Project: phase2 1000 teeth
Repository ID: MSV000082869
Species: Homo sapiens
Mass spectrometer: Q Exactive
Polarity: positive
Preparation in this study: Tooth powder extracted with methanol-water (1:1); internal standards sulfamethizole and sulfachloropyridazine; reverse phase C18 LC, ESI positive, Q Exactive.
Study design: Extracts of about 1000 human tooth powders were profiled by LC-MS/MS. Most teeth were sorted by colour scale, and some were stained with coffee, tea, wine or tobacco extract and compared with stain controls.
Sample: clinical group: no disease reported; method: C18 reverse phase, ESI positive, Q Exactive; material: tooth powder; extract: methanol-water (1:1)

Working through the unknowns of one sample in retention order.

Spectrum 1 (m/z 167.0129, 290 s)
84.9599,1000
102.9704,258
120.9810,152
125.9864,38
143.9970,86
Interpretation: Likely inorganic or metal-containing ion.

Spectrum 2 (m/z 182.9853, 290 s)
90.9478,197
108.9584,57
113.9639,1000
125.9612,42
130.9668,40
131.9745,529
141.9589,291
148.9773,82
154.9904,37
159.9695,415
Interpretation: Reads as iron adduct ion (FeC5H7N2O2+).

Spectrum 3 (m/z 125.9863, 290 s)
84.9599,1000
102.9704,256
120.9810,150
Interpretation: Reads as calcium adduct ion (CaC3H4NO2+).

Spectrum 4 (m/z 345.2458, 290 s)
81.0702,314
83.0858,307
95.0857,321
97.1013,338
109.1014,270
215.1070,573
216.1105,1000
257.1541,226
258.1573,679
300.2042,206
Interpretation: Small ions: 109.1014 C8H13+, 97.1013 C7H13+, 95.0857 C7H11+, 83.0858 C6H11+, 81.0702 C6H9+.

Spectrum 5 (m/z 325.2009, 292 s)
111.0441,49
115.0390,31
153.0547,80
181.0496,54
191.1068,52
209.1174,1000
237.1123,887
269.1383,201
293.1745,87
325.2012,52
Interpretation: Likely formula C18H28O5 ([M+H]+, ion C18H29O5+).
Assigned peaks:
- m/z 325.2012 C18H29O5+ precursor
- m/z 293.1745 C17H25O4+
- m/z 269.1383 C14H21O5+
- m/z 237.1123 C13H17O4+
- m/z 209.1174 C12H17O3+
- m/z 191.1068 C12H15O2+
- m/z 181.0496 C9H9O4+
- m/z 153.0547 C8H9O3+
- m/z 111.0441 C6H7O2+

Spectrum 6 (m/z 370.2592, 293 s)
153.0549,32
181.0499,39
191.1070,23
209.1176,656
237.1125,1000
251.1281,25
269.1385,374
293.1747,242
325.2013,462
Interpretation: Best ion formula, uncertain: C20H36NO5+.
Assigned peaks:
- m/z 325.2013 C18H29O5+
- m/z 293.1747 C17H25O4+
- m/z 269.1385 C14H21O5+
- m/z 209.1176 C12H17O3+

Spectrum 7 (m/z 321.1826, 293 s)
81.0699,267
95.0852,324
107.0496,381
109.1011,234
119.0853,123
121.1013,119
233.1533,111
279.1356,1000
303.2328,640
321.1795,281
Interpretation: Likely formula C18H20N6 ([M+H]+, ion C18H21N6+). A better scan would help confirm this.
Assigned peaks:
- m/z 321.1795 C18H21N6+ precursor
- m/z 279.1356 C15H15N6+
- m/z 121.1013 C9H13+
- m/z 119.0853 C9H11+
- m/z 109.1011 C8H13+
- m/z 95.0852 C7H11+
- m/z 81.0699 C6H9+

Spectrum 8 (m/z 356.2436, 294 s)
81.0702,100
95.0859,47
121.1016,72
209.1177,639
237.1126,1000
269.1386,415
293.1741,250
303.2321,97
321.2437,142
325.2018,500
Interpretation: Likely formula C19H30O5 ([M+NH4]+, ion C19H34NO5+). A better scan would help confirm this.
Assigned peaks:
- m/z 325.2018 C18H29O5+
- m/z 293.1741 C17H25O4+
- m/z 269.1386 C14H21O5+
- m/z 209.1177 C12H17O3+
- m/z 121.1016 C9H13+
- m/z 95.0859 C7H11+
- m/z 81.0702 C6H9+

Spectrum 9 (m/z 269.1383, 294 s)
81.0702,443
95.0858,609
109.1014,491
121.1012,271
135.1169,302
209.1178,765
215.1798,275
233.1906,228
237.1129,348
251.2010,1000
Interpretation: Likely formula C14H20O5 ([M+H]+, ion C14H21O5+).
Assigned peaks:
- m/z 237.1129 C13H17O4+
- m/z 209.1178 C12H17O3+
- m/z 135.1169 C10H15+
- m/z 121.1012 C9H13+
- m/z 109.1014 C8H13+
- m/z 95.0858 C7H11+
- m/z 81.0702 C6H9+

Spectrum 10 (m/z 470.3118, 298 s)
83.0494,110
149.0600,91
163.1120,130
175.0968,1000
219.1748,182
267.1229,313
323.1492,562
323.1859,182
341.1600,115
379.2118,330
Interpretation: Likely formula C25H40O7 ([M+NH4]+, ion C25H44NO7+).
Assigned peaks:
- m/z 341.1600 C17H25O7+
- m/z 323.1859 C18H27O5+
- m/z 267.1229 C14H19O5+
- m/z 219.1748 C15H23O+
- m/z 175.0968 C8H15O4+
- m/z 163.1120 C11H15O+
- m/z 149.0600 C9H9O2+
- m/z 83.0494 C5H7O+
Possible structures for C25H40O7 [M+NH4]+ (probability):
- CCC(=O)OCC(CO)(CO)COC(=O)CCc1cc(C(C)(C)C)c(O)c(C(C)(C)C)c1 (in silico): 0.20
- not listed: 0.80

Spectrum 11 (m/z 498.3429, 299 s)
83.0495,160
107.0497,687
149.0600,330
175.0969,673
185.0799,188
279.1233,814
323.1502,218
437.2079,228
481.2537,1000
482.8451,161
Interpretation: Small ions: 107.0497 C7H7O+, 83.0495 C5H7O+.

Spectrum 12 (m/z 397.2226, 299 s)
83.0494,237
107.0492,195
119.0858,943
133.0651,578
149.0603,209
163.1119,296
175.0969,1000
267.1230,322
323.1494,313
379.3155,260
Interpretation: Best ion formula, uncertain: C21H33O7+.
Assigned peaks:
- m/z 323.1494 C17H23O6+
- m/z 267.1230 C14H19O5+
- m/z 175.0969 C8H15O4+
- m/z 163.1119 C11H15O+
- m/z 149.0603 C9H9O2+
- m/z 133.0651 C9H9O+
- m/z 119.0858 C9H11+
- m/z 107.0492 C7H7O+
- m/z 83.0494 C5H7O+

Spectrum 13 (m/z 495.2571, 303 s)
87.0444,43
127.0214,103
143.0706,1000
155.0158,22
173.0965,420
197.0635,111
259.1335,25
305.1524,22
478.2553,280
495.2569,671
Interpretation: Small ions: 143.0706 C7H11O3+. Candidate ion formulas, none certain: C30H39O4S+, score 0.19.

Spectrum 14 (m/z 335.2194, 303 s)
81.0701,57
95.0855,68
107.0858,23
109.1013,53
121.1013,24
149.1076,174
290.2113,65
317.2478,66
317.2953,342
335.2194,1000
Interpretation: Ion formula C18H32NaO4+; adduct and structure open. Another ion of the same compound would help confirm this.

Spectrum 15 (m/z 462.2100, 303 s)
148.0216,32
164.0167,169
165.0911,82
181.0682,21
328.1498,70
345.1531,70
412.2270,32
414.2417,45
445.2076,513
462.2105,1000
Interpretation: Best ion formula, uncertain: C22H33NNaO8+. Another ion of the same compound would help confirm this.
Assigned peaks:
- m/z 462.2105 C22H33NNaO8+ precursor
- m/z 445.2076 C22H32NNaO7+•
- m/z 165.0911 C10H13O2+
- m/z 164.0167 C2H7NNaO6+
- m/z 148.0216 C2H7NNaO5+
